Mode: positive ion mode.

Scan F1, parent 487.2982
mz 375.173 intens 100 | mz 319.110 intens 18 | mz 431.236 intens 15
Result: Tentatively CC(C)(C)c1cc2c(c(C(C)(C)C)c1)OP(=O)(O)Oc1c(cc(C(C)(C)C)cc1C(C)(C)C)C2 (C29H43O4P, [M+H]+). Likely class: Organic phosphoric acids and derivatives. RT = 6.0 min.
Peaks:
  431.236 C25H36O4P+ (loss of C4H8)
  375.173 C21H28O4P+
  319.110 C17H20O4P+
Chance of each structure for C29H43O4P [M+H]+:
  CC(C)(C)c1cc2c(c(C(C)(C)C)c1)OP(=O)(O)Oc1c(cc(C(C)(C)C)cc1C(C)(C)C)C2 (0.54)
  CC(C)(C)c1ccc2c(C(C)(C)C)c1Cc1c(C(C)(C)C)ccc(c1C(C)(C)C)OP(=O)(O)O2 (0.04)
  COP1(=O)Oc2c(cc(C(C)(C)C)cc2C(C)(C)C)-c2cc(C(C)(C)C)cc(C(C)(C)C)c2O1 (0.04)
  CC(C)(C)c1cc2c(c(C(C)(C)C)c1)Cc1c(cc(C(C)(C)C)cc1C(C)(C)C)OP(=O)(O)O2 (0.04)
  other (0.34)

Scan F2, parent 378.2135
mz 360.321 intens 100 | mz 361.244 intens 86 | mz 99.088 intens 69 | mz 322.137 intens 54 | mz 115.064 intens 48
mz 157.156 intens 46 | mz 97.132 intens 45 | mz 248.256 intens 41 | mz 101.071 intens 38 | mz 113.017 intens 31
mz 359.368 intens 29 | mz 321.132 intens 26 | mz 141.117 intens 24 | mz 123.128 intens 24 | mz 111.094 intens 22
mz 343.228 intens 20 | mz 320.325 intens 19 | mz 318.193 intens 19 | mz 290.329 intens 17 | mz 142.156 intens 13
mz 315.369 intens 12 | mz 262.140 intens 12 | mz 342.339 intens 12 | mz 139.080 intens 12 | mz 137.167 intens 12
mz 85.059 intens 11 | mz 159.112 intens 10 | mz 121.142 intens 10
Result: Precursor loses C2H4O2 to 318.193. By mass alone: 101.071 C4H9N2O+. RT = 6.0 min

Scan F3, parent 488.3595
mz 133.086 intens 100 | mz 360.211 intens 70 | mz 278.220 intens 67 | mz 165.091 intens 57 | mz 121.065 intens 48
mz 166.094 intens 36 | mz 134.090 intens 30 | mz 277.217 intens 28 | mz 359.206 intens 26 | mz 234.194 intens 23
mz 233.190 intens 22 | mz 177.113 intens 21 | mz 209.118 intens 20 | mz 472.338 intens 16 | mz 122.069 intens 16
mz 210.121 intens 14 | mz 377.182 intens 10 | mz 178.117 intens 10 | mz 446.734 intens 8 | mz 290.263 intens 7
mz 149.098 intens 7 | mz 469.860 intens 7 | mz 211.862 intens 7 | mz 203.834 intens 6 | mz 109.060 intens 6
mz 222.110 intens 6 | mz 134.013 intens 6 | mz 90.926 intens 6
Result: Tentatively CC(C)(C)CC(C)(C)c1ccc(OCCOCCOCCOCCOCCOCCO)cc1 (C26H46O7, [M+NH4]+). RT = 6.1 min

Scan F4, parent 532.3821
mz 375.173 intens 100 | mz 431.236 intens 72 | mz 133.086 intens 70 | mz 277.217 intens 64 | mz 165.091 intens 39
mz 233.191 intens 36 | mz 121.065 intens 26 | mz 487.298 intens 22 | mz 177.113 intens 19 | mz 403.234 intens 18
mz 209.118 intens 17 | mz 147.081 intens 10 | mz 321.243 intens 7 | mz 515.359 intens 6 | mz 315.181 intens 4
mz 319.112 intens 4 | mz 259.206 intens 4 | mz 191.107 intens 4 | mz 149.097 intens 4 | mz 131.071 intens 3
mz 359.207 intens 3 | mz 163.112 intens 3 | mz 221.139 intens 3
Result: Composition C28H54NO8+; not identified further. Likely class: Benzene and substituted derivatives. RT = 6.1 min.
Peaks:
  515.359 C28H51O8+ (loss of NH3)
  403.234 C20H35O8+
  315.181 C16H27O6+
  277.217 C18H29O2+
  233.191 C16H25O+
  209.118 C12H17O3+
  165.091 C10H13O2+
  147.081 C10H11O+
  121.065 C8H9O+

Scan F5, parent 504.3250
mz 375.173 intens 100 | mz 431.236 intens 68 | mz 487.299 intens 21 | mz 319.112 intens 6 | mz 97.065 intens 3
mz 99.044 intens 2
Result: Ion formula probably C29H47NO4P+. RT = 6.2 min.
Peaks:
  487.299 C29H44O4P+ (loss of NH3)
  431.236 C25H36O4P+ (loss of C4H11N)
  375.173 C21H28O4P+
Chance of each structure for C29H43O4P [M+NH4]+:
  CC(C)(C)c1cc2c(c(C(C)(C)C)c1)OP(=O)(O)Oc1c(cc(C(C)(C)C)cc1C(C)(C)C)C2 (0.47)
  other (0.53)

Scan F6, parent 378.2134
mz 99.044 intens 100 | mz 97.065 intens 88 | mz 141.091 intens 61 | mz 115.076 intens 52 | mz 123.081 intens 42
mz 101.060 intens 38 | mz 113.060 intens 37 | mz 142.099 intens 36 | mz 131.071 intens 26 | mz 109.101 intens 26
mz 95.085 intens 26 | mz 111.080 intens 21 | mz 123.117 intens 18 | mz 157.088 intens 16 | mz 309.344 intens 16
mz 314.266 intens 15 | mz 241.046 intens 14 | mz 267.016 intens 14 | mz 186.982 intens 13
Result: Ranked ion formulas (unconfirmed): C17H32NO8+ (82% of fragment height); C18H36NO3S2+ (82% of fragment height). If right, neutral C17H28O8, [M+NH4]+. Under C17H32NO8+: fragments: 141.091 C8H13O2+, 131.071 C6H11O3+, 123.117 C9H15+, 123.081 C8H11O+, 115.076 C6H11O2+, 113.060 C6H9O2+, 111.080 C7H11O+, 109.101 C8H13+, 101.060 C5H9O2+, 99.044 C5H7O2+, 97.065 C6H9O+, 95.085 C7H11+. RT = 6.2 min

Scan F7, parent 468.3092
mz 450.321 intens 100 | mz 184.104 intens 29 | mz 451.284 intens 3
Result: Ion formula probably C22H47NO7P+. This scan alone may not settle the call. Much of the strong signal is not assigned to this ion. RT = 6.2 min

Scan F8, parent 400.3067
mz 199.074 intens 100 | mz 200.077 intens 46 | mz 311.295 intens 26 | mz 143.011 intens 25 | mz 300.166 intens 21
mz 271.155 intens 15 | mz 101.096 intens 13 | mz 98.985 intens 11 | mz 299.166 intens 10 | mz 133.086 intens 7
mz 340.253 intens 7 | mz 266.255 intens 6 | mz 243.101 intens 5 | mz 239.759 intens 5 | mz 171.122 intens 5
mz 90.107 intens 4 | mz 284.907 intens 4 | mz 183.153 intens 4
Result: Ion formula probably C22H42NO5+. This scan alone may not settle the call. RT = 6.2 min

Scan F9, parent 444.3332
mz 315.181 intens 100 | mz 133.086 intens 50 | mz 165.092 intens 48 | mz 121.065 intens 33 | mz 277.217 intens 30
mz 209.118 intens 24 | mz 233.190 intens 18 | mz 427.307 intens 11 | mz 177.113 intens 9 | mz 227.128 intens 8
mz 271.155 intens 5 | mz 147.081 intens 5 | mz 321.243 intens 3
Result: [M+NH4]+ of C24H42O6, probably CC(C)(C)CC(C)(C)c1ccc(OCCOCCOCCOCCOCCO)cc1. Likely class: Benzene and substituted derivatives. RT = 6.3 min.
Peaks:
  427.307 C24H43O6+ (loss of NH3)
  315.181 C16H27O6+
  271.155 C14H23O5+
  233.190 C16H25O+
  227.128 C12H19O4+
  209.118 C12H17O3+
  165.092 C10H13O2+
  147.081 C10H11O+
  121.065 C8H9O+
Chance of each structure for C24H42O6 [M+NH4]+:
  CC(C)(C)CC(C)(C)c1ccc(OCCOCCOCCOCCOCCO)cc1 (0.71)
  CCCCCC(C)(C)c1ccc(OCCOCCOCCOCCOCCO)cc1 (0.04)
  other (0.25)

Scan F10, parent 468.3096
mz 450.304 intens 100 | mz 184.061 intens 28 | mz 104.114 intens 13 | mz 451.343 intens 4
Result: Composition C22H47NO7P+; not identified further. This scan alone may not settle the call. RT = 6.4 min

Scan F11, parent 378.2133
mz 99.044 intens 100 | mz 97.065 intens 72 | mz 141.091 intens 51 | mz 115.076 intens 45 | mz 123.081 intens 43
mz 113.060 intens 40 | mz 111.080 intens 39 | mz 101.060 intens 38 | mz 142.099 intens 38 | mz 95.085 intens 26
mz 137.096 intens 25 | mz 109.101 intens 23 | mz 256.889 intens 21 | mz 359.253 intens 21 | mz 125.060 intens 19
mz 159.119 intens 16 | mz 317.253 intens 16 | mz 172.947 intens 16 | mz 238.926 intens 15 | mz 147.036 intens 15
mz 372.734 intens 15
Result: Ion formula probably C17H32NO8+. This spectrum alone may not be enough to confirm it. RT = 6.4 min.
Peaks:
  141.091 C8H13O2+
  137.096 C9H13O+
  125.060 C7H9O2+
  123.081 C8H11O+
  115.076 C6H11O2+
  113.060 C6H9O2+
  111.080 C7H11O+
  109.101 C8H13+
  101.060 C5H9O2+
  99.044 C5H7O2+
  97.065 C6H9O+
  95.085 C7H11+

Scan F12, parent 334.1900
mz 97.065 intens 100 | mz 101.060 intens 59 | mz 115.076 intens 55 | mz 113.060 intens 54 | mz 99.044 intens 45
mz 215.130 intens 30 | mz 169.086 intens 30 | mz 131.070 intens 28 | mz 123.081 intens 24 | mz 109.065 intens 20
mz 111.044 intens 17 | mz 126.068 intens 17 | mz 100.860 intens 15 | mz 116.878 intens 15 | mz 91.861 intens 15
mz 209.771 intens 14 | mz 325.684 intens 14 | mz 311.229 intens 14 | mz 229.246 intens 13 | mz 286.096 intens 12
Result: By mass alone: 123.081 C8H11O+, 115.076 C6H11O2+, 113.060 C6H9O2+, 101.060 C5H9O2+, 97.065 C6H9O+. RT = 6.4 min

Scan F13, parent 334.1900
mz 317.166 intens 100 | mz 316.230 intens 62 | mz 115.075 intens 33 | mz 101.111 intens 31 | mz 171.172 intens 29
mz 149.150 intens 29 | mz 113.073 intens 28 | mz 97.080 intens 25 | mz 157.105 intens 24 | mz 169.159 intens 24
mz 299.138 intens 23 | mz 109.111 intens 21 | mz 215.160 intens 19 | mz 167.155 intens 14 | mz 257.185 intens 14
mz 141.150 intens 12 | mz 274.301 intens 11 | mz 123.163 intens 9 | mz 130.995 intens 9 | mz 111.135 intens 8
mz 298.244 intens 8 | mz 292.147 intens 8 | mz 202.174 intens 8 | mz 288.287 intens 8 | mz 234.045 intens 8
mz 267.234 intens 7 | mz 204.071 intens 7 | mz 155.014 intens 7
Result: By mass alone: 169.159 C11H21O+, 167.155 C10H19N2+, 115.075 C6H11O2+. RT = 6.4 min

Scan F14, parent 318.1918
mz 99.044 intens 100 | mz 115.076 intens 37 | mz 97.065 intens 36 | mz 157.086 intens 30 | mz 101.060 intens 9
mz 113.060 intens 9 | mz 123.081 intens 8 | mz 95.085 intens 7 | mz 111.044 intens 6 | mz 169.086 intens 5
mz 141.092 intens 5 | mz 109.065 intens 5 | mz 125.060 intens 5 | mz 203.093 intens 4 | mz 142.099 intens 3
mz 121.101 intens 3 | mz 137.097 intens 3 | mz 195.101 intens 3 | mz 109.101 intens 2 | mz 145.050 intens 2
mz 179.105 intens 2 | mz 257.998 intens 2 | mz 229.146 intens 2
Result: C15H28NO6+; most likely C15H24O6 as [M+NH4]+. No structure assigned. RT = 6.5 min.
Peaks:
  203.093 C9H15O5+
  169.086 C9H13O3+
  157.086 C8H13O3+
  141.092 C8H13O2+
  125.060 C7H9O2+
  123.081 C8H11O+
  115.076 C6H11O2+
  113.060 C6H9O2+
  111.044 C6H7O2+
  109.065 C7H9O+
  101.060 C5H9O2+
  99.044 C5H7O2+
  97.065 C6H9O+
  95.085 C7H11+
Chance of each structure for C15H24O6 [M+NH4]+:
  CC=COC1C(C2COC(C)(C)O2)OC2OC(C)(C)OC21 (0.11)
  other (0.89)

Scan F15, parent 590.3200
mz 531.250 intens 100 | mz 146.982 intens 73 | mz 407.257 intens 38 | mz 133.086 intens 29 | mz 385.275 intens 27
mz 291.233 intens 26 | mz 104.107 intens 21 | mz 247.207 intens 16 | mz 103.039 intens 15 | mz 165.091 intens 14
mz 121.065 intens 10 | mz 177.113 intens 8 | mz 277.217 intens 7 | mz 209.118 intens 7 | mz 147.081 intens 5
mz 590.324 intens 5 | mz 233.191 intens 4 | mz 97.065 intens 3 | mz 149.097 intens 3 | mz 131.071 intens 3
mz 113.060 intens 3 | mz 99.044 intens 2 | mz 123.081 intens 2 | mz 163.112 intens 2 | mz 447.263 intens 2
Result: Likely the lipid LPC 22:6 (C30H50NO7P, [M+Na]+). RT = 6.5 min.
Peaks:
  590.324 C30H50NNaO7P+ precursor
  531.250 C27H41NaO7P+ (loss of C3H9N)
  385.275 C25H37O3+
  291.233 C19H31O2+
  277.217 C18H29O2+
  247.207 C17H27O+
  233.191 C16H25O+
  209.118 C12H17O3+
  165.091 C10H13O2+
  147.081 C10H11O+
  146.982 C2H5NaO4P+
  121.065 C8H9O+
  104.107 C5H14NO+
  103.039 C4H7O3+

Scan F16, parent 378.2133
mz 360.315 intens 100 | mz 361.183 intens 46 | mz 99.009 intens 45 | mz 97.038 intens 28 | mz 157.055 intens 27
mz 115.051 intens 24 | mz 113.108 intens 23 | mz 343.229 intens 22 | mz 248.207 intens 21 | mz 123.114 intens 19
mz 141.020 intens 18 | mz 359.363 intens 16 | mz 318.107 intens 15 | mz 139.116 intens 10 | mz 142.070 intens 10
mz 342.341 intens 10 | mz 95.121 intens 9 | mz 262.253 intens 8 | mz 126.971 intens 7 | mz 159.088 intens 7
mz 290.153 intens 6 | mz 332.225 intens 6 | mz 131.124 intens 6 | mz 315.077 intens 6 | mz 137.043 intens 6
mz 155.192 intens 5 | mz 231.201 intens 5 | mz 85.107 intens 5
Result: By mass alone: 115.051 C4H7N2O2+, 113.108 C6H13N2+. RT = 6.5 min

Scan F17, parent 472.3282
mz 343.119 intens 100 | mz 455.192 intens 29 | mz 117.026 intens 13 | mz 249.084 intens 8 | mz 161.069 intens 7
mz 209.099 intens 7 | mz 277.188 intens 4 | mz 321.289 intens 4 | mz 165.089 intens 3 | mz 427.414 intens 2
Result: Composition C25H46NO7+; not identified further. This scan alone may not settle the call. Much of the strong signal is not assigned to this ion. RT = 6.6 min

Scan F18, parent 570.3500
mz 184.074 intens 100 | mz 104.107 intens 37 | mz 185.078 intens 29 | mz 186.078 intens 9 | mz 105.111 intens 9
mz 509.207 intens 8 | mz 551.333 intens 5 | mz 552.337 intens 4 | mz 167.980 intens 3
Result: Tentatively the lipid LPC 22:6 (C30H50NO7P, [M+H]+). The selected precursor is its M+2 isotope peak. RT = 6.6 min

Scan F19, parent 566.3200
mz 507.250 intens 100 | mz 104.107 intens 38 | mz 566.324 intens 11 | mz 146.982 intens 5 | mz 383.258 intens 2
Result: Likely the lipid LPC 20:4 (C28H50NO7P, [M+Na]+). RT = 6.7 min.
Peaks:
  566.324 C28H50NNaO7P+ precursor
  507.250 C25H41NaO7P+ (loss of C3H9N)
  146.982 C2H5NaO4P+
  104.107 C5H14NO+

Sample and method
Organism or sample type: Homo sapiens
MS platform: LTQ Velos ETD
Run details: method: LC-MS/MS lipidomics positive mode; clinical group: reference population, no known metabolic disease; material: blood plasma
Data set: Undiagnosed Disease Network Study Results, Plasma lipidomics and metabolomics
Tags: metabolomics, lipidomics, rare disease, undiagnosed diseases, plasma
